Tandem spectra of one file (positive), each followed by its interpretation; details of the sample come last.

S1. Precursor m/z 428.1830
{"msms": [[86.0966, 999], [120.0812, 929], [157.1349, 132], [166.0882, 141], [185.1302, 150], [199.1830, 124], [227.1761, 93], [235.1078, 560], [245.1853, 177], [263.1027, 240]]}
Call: Tentatively Asp-Phe-Phe, NC(CC(=O)O)C(=O)NC(Cc1ccccc1)C(=O)NC(Cc1ccccc1)C(=O)O or a related isomer (C22H25N3O6, [M+H]+). Confidence 0.51. RT 2.8 min.
Peak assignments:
86.0966: C5H12N+
120.0812: C8H10N+
235.1078: C12H15N2O3+
263.1027: C13H15N2O4+

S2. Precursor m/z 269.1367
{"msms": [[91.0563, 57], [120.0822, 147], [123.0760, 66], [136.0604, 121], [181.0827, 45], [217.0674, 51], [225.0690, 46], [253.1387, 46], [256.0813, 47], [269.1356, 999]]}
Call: Unassigned. RT 3.0 min.

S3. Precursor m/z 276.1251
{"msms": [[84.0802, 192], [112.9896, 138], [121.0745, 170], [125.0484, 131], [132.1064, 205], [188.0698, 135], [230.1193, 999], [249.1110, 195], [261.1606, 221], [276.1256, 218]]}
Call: Tentative composition C15H18NO4+. This scan alone may not settle the call. RT 3.1 min.

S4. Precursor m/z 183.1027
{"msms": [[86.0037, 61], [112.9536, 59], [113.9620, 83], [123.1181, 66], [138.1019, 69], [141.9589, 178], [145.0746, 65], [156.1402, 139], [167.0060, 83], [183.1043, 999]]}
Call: Unknown. RT 3.2 min.

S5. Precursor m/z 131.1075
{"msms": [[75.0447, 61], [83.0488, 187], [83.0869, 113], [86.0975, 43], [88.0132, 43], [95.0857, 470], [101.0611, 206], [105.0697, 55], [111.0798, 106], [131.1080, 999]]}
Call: C7H15O2+; most likely C7H14O2 as [M+H]+. No structure assigned. This scan alone may not settle the call. Confidence 0.81. RT 3.2 min.
Peak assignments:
75.0447: C3H7O2+
83.0488: C5H7O+
95.0857: C7H11+
131.1080: precursor
Ranked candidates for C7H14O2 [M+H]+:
2-methylbutyl acetate, CCC(C)COC(C)=O (0.31)
2,5-dimethyloxan-4-ol, CC1CC(O)C(C)CO1 (0.07)
2-(2-hydroxypropan-2-yl)-1-methylcyclopropan-1-ol, CC(C)(O)C1CC1(C)O (0.06)
not listed (0.56)

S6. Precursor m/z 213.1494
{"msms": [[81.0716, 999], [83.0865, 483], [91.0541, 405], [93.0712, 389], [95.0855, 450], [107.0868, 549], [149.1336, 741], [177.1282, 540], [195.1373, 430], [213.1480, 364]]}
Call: The ion is C12H21O3+. RT 3.3 min.

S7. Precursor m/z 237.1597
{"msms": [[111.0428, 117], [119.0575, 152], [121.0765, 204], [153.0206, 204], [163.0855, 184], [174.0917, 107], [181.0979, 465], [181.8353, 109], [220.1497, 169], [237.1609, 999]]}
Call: Tentative composition C13H21N2O2+. RT 3.3 min.

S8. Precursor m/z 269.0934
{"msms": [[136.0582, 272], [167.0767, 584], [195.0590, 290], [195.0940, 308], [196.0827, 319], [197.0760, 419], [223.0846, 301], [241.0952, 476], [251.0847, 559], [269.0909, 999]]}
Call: Tentative composition C15H13N2O3+. This scan alone may not settle the call. RT 3.6 min.

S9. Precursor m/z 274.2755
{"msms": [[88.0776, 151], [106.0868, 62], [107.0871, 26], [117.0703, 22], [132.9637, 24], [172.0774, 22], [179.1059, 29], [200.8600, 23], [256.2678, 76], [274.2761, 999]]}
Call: Tentative composition C16H36NO2+. RT 3.6 min.

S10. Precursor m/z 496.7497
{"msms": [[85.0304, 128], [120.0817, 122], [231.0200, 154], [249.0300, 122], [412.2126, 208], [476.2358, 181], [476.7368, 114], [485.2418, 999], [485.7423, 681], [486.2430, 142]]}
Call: Small ions: 120.0817 C8H10N+. RT 3.8 min.

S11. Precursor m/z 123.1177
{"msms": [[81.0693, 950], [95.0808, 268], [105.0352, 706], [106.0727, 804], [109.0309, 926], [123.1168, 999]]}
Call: Tentative composition C9H15+. This scan alone may not settle the call. RT 4.0 min.

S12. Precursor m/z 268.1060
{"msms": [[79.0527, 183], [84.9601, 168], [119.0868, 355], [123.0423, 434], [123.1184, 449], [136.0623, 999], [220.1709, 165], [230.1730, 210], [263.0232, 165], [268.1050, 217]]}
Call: Precursor loses C5H8O4 to 136.0623. RT 4.1 min.

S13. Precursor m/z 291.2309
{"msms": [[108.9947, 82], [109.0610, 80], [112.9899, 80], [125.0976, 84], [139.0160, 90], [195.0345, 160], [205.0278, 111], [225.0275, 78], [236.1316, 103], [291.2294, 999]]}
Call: No annotation. RT 5.3 min.

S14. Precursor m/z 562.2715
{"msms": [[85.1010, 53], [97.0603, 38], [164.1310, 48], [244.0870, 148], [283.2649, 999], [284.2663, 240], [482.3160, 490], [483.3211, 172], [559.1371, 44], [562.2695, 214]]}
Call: Precursor loses SO3 to 482.3160. Small ions: 85.1010 C6H13+. RT 5.3 min.

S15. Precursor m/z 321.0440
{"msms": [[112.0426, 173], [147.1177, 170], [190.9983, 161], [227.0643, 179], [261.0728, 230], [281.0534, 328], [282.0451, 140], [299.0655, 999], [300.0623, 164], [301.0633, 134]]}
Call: Unassigned. RT 5.4 min.

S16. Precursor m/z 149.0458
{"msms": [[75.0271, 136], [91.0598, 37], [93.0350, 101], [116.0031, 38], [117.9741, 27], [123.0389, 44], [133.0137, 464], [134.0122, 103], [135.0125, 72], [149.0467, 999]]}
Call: Candidate ion formulas, none certain: C6H13S2+ 0.22. RT 5.5 min.

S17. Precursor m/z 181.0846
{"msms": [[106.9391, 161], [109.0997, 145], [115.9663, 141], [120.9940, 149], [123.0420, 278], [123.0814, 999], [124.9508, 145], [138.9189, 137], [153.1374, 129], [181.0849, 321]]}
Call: Unknown. RT 5.8 min.

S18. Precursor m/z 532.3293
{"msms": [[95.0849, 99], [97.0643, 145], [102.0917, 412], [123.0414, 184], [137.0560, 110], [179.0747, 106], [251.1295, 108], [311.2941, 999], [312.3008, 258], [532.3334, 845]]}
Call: Small ions: 95.0849 C7H11+. RT 6.1 min.

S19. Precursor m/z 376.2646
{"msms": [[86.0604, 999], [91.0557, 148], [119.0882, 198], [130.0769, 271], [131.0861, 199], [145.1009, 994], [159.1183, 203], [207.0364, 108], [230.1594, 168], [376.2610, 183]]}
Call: C26H34NO+; most likely C26H33NO as [M+H]+. No structure assigned. This scan alone may not settle the call. Confidence 0.80. RT 6.1 min.
Peak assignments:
86.0604: C4H8NO+
131.0861: C10H11+
145.1009: C11H13+
376.2610: precursor

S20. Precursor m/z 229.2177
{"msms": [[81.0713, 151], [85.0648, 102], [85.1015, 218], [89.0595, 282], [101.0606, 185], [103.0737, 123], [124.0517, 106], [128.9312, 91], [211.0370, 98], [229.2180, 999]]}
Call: Tentative composition C14H29O2+. RT 6.2 min.

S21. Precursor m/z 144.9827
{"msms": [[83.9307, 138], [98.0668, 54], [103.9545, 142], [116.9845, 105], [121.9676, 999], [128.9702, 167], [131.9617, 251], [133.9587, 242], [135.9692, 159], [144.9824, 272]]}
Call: Tentative composition C5H2N2NaS+. This scan alone may not settle the call. Much of the strong signal is not assigned to this ion. RT 8.2 min.

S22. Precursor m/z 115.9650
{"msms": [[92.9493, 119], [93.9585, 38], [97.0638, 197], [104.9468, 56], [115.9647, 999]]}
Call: Likely inorganic or metal-containing ion. Confidence 0.65. RT 8.7 min.

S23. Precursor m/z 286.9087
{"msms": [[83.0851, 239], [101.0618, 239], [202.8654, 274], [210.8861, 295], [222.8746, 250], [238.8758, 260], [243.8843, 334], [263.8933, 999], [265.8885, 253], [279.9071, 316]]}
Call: Likely inorganic or metal-containing ion. Confidence 0.65. RT 9.7 min.

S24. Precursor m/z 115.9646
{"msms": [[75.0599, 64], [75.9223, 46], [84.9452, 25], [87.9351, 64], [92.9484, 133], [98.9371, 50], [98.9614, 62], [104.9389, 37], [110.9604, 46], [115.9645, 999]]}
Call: Likely inorganic or metal-containing ion. Confidence 0.65. RT 10.0 min.

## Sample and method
Sample origin: Eggerthella lenta
Mass spectrometer: maXis
Preparation in this study: Anaerobic culture 72 h at 37 C in ISP2 with 1% arginine; untargeted LC-MS on a maXis QTOF.
Run details: medium: ISP2 with 1% arginine; setting: anaerobic, 37 C; strain: DSM15644; time: 72 h; method: maXis
Dataset: UCSF E lenta cultures of 30 isolates
Repository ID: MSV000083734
